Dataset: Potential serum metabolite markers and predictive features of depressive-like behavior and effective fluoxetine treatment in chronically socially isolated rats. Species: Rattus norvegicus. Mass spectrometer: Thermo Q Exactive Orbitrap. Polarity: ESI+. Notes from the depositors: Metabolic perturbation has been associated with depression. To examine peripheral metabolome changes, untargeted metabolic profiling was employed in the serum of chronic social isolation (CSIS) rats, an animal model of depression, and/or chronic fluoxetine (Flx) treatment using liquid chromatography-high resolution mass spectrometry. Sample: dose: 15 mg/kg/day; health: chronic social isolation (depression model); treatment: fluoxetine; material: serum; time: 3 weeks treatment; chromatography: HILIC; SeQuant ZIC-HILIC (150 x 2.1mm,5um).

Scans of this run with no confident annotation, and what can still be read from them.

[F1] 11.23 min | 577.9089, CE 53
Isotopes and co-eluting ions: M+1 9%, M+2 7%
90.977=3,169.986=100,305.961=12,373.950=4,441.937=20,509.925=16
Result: Reads as inorganic or metal-containing ion. Estimated probability 0.80.

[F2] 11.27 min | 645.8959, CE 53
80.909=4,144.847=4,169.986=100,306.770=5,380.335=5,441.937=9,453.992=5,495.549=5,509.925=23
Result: Reads as inorganic or metal-containing ion. Estimated probability 0.65.

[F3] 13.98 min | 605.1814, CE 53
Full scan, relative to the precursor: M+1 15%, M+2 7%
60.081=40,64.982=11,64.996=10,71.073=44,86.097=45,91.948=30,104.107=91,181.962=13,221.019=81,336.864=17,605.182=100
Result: No confident formula. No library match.
